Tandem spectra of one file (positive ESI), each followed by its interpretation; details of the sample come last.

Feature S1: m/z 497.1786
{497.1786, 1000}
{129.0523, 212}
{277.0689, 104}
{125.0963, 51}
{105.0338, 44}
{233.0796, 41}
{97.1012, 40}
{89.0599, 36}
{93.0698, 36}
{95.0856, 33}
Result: C25H30NaO9+; most likely C25H30O9 as [M+Na]+. No structure assigned. Confidence 0.77. RT 5.3 min.
Assigned peaks: 497.1786 C25H30NaO9+ (precursor) | 277.0689 C12H14NaO6+ | 233.0796 C11H14NaO4+ | 129.0523 C4H10NaO3+ | 105.0338 C7H5O+ | 97.1012 C7H13+ | 95.0856 C7H11+ | 93.0698 C7H9+ | 89.0599 C4H9O2+

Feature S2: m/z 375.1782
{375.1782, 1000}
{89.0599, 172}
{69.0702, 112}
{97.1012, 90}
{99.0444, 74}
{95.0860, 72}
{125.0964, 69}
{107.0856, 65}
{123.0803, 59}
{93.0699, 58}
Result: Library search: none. Tentative formulas, best first: C21H27O6+ (100% of fragment height). By mass alone: 107.0856 C8H11+, 99.0444 C5H7O2+, 97.1012 C7H13+, 95.0860 C7H11+, 93.0699 C7H9+, 89.0599 C4H9O2+, 69.0702 C5H9+. RT 5.3 min.

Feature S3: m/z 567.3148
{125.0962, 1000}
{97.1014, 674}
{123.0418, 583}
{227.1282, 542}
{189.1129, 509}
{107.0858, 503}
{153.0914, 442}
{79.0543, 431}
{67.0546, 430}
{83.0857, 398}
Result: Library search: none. No formula scored well. By mass alone: 107.0858 C8H11+, 97.1014 C7H13+, 83.0857 C6H11+, 79.0543 C6H7+, 67.0546 C5H7+. RT 5.3 min.

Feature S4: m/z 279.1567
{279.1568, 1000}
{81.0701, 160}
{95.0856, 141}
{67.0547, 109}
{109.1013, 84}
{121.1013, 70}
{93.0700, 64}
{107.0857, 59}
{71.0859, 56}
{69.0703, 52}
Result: Best ion formula, uncertain: C14H24NaO4+. Confidence 0.59. RT 5.3 min.
Assigned peaks: 279.1568 C14H24NaO4+ (precursor) | 121.1013 C9H13+ loss of C5H11NaO4 | 109.1013 C8H13+ loss of C6H11NaO4 | 107.0857 C8H11+ loss of C6H13NaO4 | 95.0856 C7H11+ loss of C7H13NaO4 | 93.0700 C7H9+ loss of C7H15NaO4 | 81.0701 C6H9+ loss of C8H15NaO4 | 71.0859 C5H11+ | 69.0703 C5H9+ | 67.0547 C5H7+

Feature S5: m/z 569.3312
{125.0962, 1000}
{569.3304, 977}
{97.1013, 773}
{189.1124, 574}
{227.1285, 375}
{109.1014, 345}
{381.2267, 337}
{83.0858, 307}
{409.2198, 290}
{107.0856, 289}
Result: Best ion formula, uncertain: C28H50NaO10+. RT 5.3 min.
Assigned peaks: 569.3304 C28H50NaO10+ (precursor) | 409.2198 C20H34NaO7+ loss of C8H16O3 | 227.1285 C12H19O4+ | 189.1124 C9H17O4+ | 109.1014 C8H13+ | 107.0856 C8H11+ | 97.1013 C7H13+ | 83.0858 C6H11+

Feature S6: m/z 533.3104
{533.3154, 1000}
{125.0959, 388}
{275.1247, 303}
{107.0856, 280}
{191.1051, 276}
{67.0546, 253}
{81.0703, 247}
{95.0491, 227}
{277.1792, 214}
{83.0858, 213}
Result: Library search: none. No formula scored well. By mass alone: 107.0856 C8H11+, 95.0491 C6H7O+, 83.0858 C6H11+, 81.0703 C6H9+, 67.0546 C5H7+. RT 5.3 min.

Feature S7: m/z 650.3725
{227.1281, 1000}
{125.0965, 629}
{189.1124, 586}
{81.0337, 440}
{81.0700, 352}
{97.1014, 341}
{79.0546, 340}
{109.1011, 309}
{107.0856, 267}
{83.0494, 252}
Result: Best ion formula, uncertain: C31H56NO13+. RT 5.3 min.
Assigned peaks: 227.1281 C12H19O4+ | 189.1124 C9H17O4+ | 109.1011 C8H13+ | 107.0856 C8H11+ | 97.1014 C7H13+ | 83.0494 C5H7O+ | 81.0700 C6H9+ | 81.0337 C5H5O+ | 79.0546 C6H7+

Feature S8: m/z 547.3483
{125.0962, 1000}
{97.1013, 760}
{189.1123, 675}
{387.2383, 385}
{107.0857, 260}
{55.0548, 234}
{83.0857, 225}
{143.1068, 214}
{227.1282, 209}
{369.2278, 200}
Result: C28H51O10+; most likely C28H50O10 as [M+H]+. No structure assigned. Confidence 0.84. RT 5.3 min.
Assigned peaks: 387.2383 C20H35O7+ loss of C8H16O3 | 369.2278 C20H33O6+ loss of C8H18O4 | 227.1282 C12H19O4+ | 189.1123 C9H17O4+ | 143.1068 C8H15O2+ | 107.0857 C8H11+ | 97.1013 C7H13+ | 83.0857 C6H11+ | 55.0548 C4H7+

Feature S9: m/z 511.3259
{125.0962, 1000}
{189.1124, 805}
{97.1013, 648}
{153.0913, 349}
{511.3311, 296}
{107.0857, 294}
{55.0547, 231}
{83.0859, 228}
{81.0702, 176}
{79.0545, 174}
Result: C28H47O8+; most likely C28H46O8 as [M+H]+. No structure assigned. Confidence 0.75. RT 5.3 min.
Assigned peaks: 511.3311 C28H47O8+ (precursor) | 189.1124 C9H17O4+ | 153.0913 C9H13O2+ | 107.0857 C8H11+ | 97.1013 C7H13+ | 83.0859 C6H11+ | 81.0702 C6H9+ | 79.0545 C6H7+ | 55.0547 C4H7+

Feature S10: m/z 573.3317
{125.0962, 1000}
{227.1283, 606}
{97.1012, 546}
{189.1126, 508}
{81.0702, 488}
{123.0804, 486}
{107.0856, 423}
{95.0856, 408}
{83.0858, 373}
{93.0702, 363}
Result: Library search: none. Tentative formulas, best first: C35H45N2O5+ (100% of fragment height); C33H50O6P+ (100% of fragment height). By mass alone: 107.0856 C8H11+, 97.1012 C7H13+, 95.0856 C7H11+, 93.0702 C7H9+, 83.0858 C6H11+, 81.0702 C6H9+. RT 5.3 min.

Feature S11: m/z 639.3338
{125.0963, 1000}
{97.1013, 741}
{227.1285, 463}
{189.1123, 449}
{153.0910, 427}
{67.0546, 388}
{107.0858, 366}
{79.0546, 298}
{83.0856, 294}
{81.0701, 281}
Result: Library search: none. Tentative formulas, best first: C33H51O12+ (100% of fragment height). By mass alone: 107.0858 C8H11+, 97.1013 C7H13+, 83.0856 C6H11+, 81.0701 C6H9+, 79.0546 C6H7+, 67.0546 C5H7+. RT 5.4 min.

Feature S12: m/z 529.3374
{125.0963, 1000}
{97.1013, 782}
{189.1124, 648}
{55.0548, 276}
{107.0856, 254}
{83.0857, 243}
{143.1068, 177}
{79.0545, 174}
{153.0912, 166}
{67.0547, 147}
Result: Best ion formula, uncertain: C28H49O9+. This ion alone may not settle the call. Confidence 0.78. RT 5.4 min.
Assigned peaks: 189.1124 C9H17O4+ | 153.0912 C9H13O2+ | 143.1068 C8H15O2+ | 107.0856 C8H11+ | 97.1013 C7H13+ | 83.0857 C6H11+ | 79.0545 C6H7+ | 67.0547 C5H7+ | 55.0548 C4H7+

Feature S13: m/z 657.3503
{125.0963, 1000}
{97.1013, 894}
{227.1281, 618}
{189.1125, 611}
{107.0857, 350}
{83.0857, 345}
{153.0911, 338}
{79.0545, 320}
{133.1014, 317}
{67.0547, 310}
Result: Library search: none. Tentative formulas, best first: C33H53O13+ (100% of fragment height). By mass alone: 133.1014 C10H13+, 107.0857 C8H11+, 97.1013 C7H13+, 83.0857 C6H11+, 79.0545 C6H7+, 67.0547 C5H7+. RT 5.4 min.

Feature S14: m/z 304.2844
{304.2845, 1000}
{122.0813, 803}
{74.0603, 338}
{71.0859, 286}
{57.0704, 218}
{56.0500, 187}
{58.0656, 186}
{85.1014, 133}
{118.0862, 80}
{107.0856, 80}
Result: [M+H]+ of C17H37NO3; a weak lead is N,N-bis(2-hydroxyethyl)tridecan-1-amine oxide, CCCCCCCCCCCCC[N+]([O-])(CCO)CCO or something close to it. Confidence 0.53. RT 5.4 min.
Structure candidates for C17H37NO3 [M+H]+, most likely first: N,N-bis(2-hydroxyethyl)tridecan-1-amine oxide, CCCCCCCCCCCCC[N+]([O-])(CCO)CCO 53% | not listed 47%
Assigned peaks: 304.2845 C17H38NO3+ (precursor) | 122.0813 C4H12NO3+ loss of C13H26 | 118.0862 C5H12NO2+ loss of C12H26O | 107.0856 C8H11+ loss of C9H27NO3 | 85.1014 C6H13+ | 74.0603 C3H8NO+ | 71.0859 C5H11+ | 58.0656 C3H8N+ | 57.0704 C4H9+ | 56.0500 C3H6N+

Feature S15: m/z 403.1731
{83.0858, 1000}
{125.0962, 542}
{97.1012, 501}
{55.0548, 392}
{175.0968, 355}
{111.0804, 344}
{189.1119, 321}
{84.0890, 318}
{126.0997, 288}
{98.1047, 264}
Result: C20H28NaO7+; most likely C20H28O7 as [M+Na]+. No structure assigned. A better scan would help confirm this. Confidence 0.76. RT 5.4 min.
Assigned peaks: 189.1119 C9H17O4+ | 175.0968 C8H15O4+ | 111.0804 C7H11O+ | 97.1012 C7H13+ | 83.0858 C6H11+ | 55.0548 C4H7+

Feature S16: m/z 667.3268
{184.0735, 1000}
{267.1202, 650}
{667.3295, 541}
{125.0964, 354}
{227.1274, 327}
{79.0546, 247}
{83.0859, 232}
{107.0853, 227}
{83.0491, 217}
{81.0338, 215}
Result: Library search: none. No formula scored well. By mass alone: 107.0853 C8H11+, 83.0859 C6H11+, 83.0491 C5H7O+, 81.0338 C5H5O+, 79.0546 C6H7+. RT 5.4 min.

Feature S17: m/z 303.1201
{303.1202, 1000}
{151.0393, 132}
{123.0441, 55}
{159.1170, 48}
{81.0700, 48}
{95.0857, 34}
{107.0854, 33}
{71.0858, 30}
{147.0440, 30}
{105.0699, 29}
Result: Best ion formula, uncertain: C15H20NaO5+. Confidence 0.86. RT 5.4 min.
Assigned peaks: 303.1202 C15H20NaO5+ (precursor) | 159.1170 C12H15+ loss of C3H5NaO5 | 151.0393 C8H7O3+ loss of C7H13NaO2 | 147.0440 C9H7O2+ loss of C6H13NaO3 | 123.0441 C7H7O2+ loss of C8H13NaO3 | 107.0854 C8H11+ loss of C7H9NaO5 | 105.0699 C8H9+ loss of C7H11NaO5 | 95.0857 C7H11+ | 81.0700 C6H9+ | 71.0858 C5H11+

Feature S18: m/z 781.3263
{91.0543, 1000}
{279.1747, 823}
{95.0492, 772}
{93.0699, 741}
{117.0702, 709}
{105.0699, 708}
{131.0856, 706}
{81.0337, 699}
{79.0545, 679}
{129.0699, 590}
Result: Best ion formula, uncertain: C36H54NaO17+. This ion alone may not settle the call. Confidence 0.66. RT 5.4 min.
Assigned peaks: 279.1747 C20H23O+ | 131.0856 C10H11+ | 129.0699 C10H9+ | 117.0702 C9H9+ | 105.0699 C8H9+ | 95.0492 C6H7O+ | 93.0699 C7H9+ | 91.0543 C7H7+ | 81.0337 C5H5O+ | 79.0545 C6H7+

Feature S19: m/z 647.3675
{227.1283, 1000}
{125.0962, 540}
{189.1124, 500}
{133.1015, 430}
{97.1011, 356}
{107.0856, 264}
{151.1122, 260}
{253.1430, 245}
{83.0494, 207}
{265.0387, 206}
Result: Best ion formula, uncertain: C32H55O13+. Confidence 0.59. RT 5.4 min.
Assigned peaks: 253.1430 C14H21O4+ | 227.1283 C12H19O4+ | 189.1124 C9H17O4+ | 151.1122 C10H15O+ | 133.1015 C10H13+ | 107.0856 C8H11+ | 97.1011 C7H13+ | 83.0494 C5H7O+

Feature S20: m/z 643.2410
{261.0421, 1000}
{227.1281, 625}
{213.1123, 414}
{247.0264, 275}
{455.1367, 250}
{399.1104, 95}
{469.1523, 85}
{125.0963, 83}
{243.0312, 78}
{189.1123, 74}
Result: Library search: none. Tentative formulas, best first: C30H43O13S+ (97% of fragment height). Top candidate: [M+H]+ of C30H42O13S. Under C30H43O13S+: peaks explained: 469.1523 C22H29O9S+, 455.1367 C21H27O9S+, 399.1104 C18H23O8S+, 261.0421 C10H13O6S+, 247.0264 C9H11O6S+, 243.0312 C10H11O5S+, 227.1281 C12H19O4+, 213.1123 C11H17O4+, 189.1123 C9H17O4+. RT 5.4 min.

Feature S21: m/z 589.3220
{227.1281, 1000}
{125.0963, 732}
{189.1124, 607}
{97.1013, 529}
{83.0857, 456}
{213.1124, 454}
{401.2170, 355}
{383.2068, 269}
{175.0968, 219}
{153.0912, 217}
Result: Best ion formula, uncertain: C29H49O12+. RT 5.4 min.
Assigned peaks: 401.2170 C20H33O8+ loss of C9H16O4 | 383.2068 C20H31O7+ | 227.1281 C12H19O4+ | 213.1124 C11H17O4+ | 189.1124 C9H17O4+ | 175.0968 C8H15O4+ | 153.0912 C9H13O2+ | 97.1013 C7H13+ | 83.0857 C6H11+

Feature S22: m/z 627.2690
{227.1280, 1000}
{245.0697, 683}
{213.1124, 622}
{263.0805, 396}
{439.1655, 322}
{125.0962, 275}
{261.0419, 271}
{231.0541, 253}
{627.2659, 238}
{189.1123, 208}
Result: Composition C36H39N2O8+; not identified further. A better scan would help confirm this. Confidence 0.91. RT 5.4 min.
Structure candidates for C18H19NO4 [2M+H]+, most likely first: Coumarin 314, CCOC(=O)c1cc2cc3c4c(c2oc1=O)CCCN4CCC3 30% | not listed 70%
Assigned peaks: 627.2659 C36H39N2O8+ (precursor) | 439.1655 C27H23N2O4+ loss of C9H16O4 | 263.0805 C16H11N2O2+ | 227.1280 C12H19O4+ | 213.1124 C11H17O4+ | 189.1123 C9H17O4+

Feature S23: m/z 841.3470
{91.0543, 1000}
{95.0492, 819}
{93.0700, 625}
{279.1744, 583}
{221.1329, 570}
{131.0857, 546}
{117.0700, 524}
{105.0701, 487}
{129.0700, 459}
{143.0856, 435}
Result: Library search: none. No formula scored well. By mass alone: 143.0856 C11H11+, 131.0857 C10H11+, 129.0700 C10H9+, 117.0700 C9H9+, 105.0701 C8H9+, 95.0492 C6H7O+, 93.0700 C7H9+, 91.0543 C7H7+. RT 5.4 min.

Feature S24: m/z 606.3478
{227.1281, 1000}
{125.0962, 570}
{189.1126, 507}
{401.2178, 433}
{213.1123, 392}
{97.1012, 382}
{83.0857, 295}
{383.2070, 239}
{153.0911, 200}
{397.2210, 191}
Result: Best ion formula, uncertain: C29H52NO12+. RT 5.4 min.
Assigned peaks: 401.2178 C20H33O8+ | 397.2210 C21H33O7+ | 383.2070 C20H31O7+ | 227.1281 C12H19O4+ | 213.1123 C11H17O4+ | 189.1126 C9H17O4+ | 153.0911 C9H13O2+ | 97.1012 C7H13+ | 83.0857 C6H11+

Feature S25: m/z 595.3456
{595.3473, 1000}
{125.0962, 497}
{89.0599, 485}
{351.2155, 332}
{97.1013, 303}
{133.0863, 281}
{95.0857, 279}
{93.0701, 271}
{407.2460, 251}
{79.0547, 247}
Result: Best ion formula, uncertain: C32H51O10+. A better scan would help confirm this. Confidence 0.62. RT 5.4 min.
Assigned peaks: 595.3473 C32H51O10+ (precursor) | 351.2155 C20H31O5+ | 133.0863 C6H13O3+ | 97.1013 C7H13+ | 95.0857 C7H11+ | 93.0701 C7H9+ | 89.0599 C4H9O2+ | 79.0547 C6H7+

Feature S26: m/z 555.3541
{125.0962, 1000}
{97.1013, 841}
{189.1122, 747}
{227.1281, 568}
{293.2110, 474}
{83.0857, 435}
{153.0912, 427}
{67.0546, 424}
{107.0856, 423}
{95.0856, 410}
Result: Best ion formula, uncertain: C30H51O9+. Confidence 0.56. RT 5.4 min.
Assigned peaks: 293.2110 C18H29O3+ | 227.1281 C12H19O4+ | 189.1122 C9H17O4+ | 153.0912 C9H13O2+ | 107.0856 C8H11+ | 97.1013 C7H13+ | 95.0856 C7H11+ | 83.0857 C6H11+ | 67.0546 C5H7+

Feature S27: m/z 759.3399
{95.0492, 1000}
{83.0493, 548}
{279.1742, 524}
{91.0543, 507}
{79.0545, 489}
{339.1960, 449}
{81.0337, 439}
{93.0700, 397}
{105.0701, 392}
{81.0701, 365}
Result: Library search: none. Tentative formulas, best first: C31H55N2O19+ (100% of fragment height); C36H55O17+ (100% of fragment height). Under C31H55N2O19+: main product ions: 339.1960 C22H27O3+, 279.1742 C20H23O+, 105.0701 C8H9+, 95.0492 C6H7O+, 93.0700 C7H9+, 91.0543 C7H7+, 83.0493 C5H7O+, 81.0701 C6H9+, 81.0337 C5H5O+, 79.0545 C6H7+. RT 5.4 min.

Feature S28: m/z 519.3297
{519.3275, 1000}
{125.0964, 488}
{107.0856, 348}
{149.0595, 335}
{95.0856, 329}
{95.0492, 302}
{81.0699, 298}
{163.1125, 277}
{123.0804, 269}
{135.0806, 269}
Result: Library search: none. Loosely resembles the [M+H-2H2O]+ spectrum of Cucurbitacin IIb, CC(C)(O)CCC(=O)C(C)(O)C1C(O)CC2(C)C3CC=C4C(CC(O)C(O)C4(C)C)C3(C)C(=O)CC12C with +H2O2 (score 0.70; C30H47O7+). Tentative formulas, best first: C30H47O7+ (100% of fragment height). By mass alone: 163.1125 C11H15O+, 135.0806 C9H11O+, 107.0856 C8H11+, 95.0856 C7H11+, 95.0492 C6H7O+, 81.0699 C6H9+. RT 5.4 min.

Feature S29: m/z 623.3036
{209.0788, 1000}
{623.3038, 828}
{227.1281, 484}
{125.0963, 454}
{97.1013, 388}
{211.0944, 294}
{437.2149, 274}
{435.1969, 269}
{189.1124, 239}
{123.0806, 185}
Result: Best ion formula, uncertain: C30H48NaO12+. Confidence 0.58. RT 5.4 min.
Assigned peaks: 623.3038 C30H48NaO12+ (precursor) | 437.2149 C21H34NaO8+ loss of C9H14O4 | 435.1969 C21H32NaO8+ loss of C9H16O4 | 227.1281 C12H19O4+ | 211.0944 C9H16NaO4+ | 209.0788 C9H14NaO4+ | 189.1124 C9H17O4+ | 97.1013 C7H13+

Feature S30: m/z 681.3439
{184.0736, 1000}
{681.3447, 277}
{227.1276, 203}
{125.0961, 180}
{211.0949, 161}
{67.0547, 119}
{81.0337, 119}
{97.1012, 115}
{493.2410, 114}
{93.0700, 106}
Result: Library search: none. No formula scored well. By mass alone: 97.1012 C7H13+, 93.0700 C7H9+, 81.0337 C5H5O+, 67.0547 C5H7+. RT 5.4 min.

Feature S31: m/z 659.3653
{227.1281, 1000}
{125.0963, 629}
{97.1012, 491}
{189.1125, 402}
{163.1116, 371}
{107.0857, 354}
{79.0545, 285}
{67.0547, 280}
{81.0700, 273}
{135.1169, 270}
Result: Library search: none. Tentative formulas, best first: C33H55O13+ (100% of fragment height). By mass alone: 135.1169 C10H15+, 107.0857 C8H11+, 97.1012 C7H13+, 81.0700 C6H9+, 79.0545 C6H7+, 67.0547 C5H7+. RT 5.4 min.

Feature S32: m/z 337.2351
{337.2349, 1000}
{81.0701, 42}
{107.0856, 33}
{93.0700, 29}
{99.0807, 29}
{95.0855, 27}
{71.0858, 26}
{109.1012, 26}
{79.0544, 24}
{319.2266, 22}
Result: Best ion formula, uncertain: C18H34NaO4+. Confidence 0.56. RT 5.4 min.
Assigned peaks: 337.2349 C18H34NaO4+ (precursor) | 109.1012 C8H13+ | 107.0856 C8H11+ | 99.0807 C6H11O+ | 95.0855 C7H11+ | 93.0700 C7H9+ | 81.0701 C6H9+ | 79.0544 C6H7+ | 71.0858 C5H11+

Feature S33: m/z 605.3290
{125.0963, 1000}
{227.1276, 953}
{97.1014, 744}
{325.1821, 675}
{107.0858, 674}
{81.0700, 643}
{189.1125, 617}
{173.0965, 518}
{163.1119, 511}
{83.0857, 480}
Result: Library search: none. Tentative formulas, best first: C33H49O10+ (94% of fragment height). By mass alone: 163.1119 C11H15O+, 107.0858 C8H11+, 97.1014 C7H13+, 83.0857 C6H11+, 81.0700 C6H9+. RT 5.4 min.

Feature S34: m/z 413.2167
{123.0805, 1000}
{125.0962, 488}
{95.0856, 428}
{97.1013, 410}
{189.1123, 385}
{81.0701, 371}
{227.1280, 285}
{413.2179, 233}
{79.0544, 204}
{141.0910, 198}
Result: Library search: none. Tentative formulas, best first: C21H33O8+ (100% of fragment height). Top candidate: [M+H]+ of C21H32O8. Under C21H33O8+: main product ions: 227.1280 C12H19O4+, 189.1123 C9H17O4+, 141.0910 C8H13O2+, 97.1013 C7H13+, 95.0856 C7H11+, 81.0701 C6H9+, 79.0544 C6H7+. RT 5.4 min.

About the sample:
Mass spectrometer: Q Exactive
Study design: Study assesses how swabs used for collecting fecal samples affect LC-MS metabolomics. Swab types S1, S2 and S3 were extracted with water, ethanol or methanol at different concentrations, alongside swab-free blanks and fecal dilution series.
Run type: blank
Method: C18 RP-UHPLC Q Exactive positive
Project: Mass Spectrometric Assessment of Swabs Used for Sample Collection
